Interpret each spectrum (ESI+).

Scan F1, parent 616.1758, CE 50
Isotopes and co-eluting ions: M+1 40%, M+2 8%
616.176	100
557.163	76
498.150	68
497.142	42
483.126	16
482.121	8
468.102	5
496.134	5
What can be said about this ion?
Candidate ion formulas, none certain: C28H30N3O13+ (82% of fragment height). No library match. tR 251 s.

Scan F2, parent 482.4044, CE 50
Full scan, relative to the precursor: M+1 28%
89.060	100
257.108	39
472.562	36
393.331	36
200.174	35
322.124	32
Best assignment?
Ion formula probably C25H56NO7+. A better scan would help confirm this. Some main peaks are unassigned, so the spectrum may be mixed. tR 249 s.

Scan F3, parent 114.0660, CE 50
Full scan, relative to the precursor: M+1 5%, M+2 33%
114.066	100	C4H8N3O+ precursor
44.049	97	C2H6N+ (loss of C2H2N2O)
86.071	10	C3H8N3+ (loss of CO)
68.049	7
74.940	6
106.867	5
Best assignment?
[M+H]+ of C4H7N3O, probably Creatinine, CN1CC(=O)NC1=N. tR 252 s.
Possible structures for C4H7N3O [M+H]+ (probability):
- Creatinine, CN1CC(=O)NC1=N: 0.85
- none of these: 0.15

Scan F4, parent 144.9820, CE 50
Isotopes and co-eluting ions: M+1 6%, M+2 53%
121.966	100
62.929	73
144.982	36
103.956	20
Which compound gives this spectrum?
Likely inorganic or metal-containing ion. A better scan would help confirm this. tR 253 s.

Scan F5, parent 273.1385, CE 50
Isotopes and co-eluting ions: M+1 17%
180.081	100	C13H10N+ (loss of C6H7N)
167.073	66	C12H9N+•
273.139	46	C19H17N2+ precursor
114.036	30
106.066	30	C7H8N+
133.127	28
212.995	28
159.889	26
187.226	24
Which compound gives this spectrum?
Ion formula C19H17N2+; adduct and structure open. A better scan would help confirm this. tR 248 s.

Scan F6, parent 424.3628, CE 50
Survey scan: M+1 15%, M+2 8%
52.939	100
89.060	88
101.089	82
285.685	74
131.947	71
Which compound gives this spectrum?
Ion formula probably C22H50NO6+. A better scan would help confirm this. Some main peaks are unassigned, so the spectrum may be mixed. tR 251 s.

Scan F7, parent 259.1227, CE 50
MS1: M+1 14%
167.073	100	C12H9N+•
259.122	27	C18H15N2+ precursor
72.879	24
136.928	22
Identity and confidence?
Ion formula probably C18H15N2+. A better scan would help confirm this. tR 249 s.

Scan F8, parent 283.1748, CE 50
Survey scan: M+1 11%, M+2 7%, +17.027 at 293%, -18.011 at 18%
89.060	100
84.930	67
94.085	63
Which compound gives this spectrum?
Ion formula probably C12H27O7+. tR 253 s.

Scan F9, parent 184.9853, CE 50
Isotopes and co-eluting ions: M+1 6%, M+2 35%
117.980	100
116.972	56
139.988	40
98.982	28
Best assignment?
Likely inorganic or metal-containing ion. tR 254 s.

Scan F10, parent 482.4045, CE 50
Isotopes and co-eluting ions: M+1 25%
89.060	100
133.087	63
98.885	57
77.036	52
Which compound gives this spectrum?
C25H56NO7+; most likely C25H52O7 as [M+NH4]+. No structure assigned. A better scan would help confirm this. tR 254 s.
Possible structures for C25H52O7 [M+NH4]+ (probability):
- CCCCCCCCCCCCCOCCOCCOCCOCCOCCOCCO: 0.23
- CC(C)CCCCCCCCCCOCCOCCOCCOCCOCCOCCO: 0.04
- none of these: 0.73

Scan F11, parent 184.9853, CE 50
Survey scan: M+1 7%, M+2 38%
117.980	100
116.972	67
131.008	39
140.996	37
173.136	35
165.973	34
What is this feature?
Likely inorganic or metal-containing ion. A better scan would help confirm this. tR 249 s.

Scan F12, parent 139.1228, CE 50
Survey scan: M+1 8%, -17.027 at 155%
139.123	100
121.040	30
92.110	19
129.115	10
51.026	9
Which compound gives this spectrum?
Ion formula C8H15N2+; adduct and structure open. A better scan would help confirm this. tR 250 s.

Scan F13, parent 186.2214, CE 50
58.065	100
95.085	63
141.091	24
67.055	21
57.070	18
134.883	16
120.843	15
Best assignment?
Ion formula C12H28N+; adduct and structure open. The spectrum may be mixed. tR 251 s.

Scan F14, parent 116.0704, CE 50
70.065	100	C4H8N+ (loss of CH2O2)
116.071	31	C5H10NO2+ precursor
112.977	10
65.002	10
Identity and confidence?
C5H10NO2+; most likely C5H9NO2 as [M+H]+. No structure assigned. Likely class: Carboxylic acids and derivatives. tR 253 s.
Possible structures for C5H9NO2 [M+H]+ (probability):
- Proline, O=C(O)C1CCCN1: 0.37
- none of these: 0.63

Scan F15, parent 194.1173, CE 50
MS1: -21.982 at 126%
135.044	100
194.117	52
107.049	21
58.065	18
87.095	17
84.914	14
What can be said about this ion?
Mass differences fit C3H9N to 135.044. Fragments with one fitting formula: 107.049 C7H7O+, 58.065 C3H8N+. No formula scored well. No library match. tR 250 s.

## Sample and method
Organism or sample type: Homo sapiens (uninfected)
Instrument: Thermo Orbitrap Exploris 240
This injection: dose: 41 µM; health: uninfected; material: red blood cells; time: 12 h; chromatography: HILIC; Atlantis Premier BEH Z-HILIC (100 x 2.1mm, 1.7um)
Data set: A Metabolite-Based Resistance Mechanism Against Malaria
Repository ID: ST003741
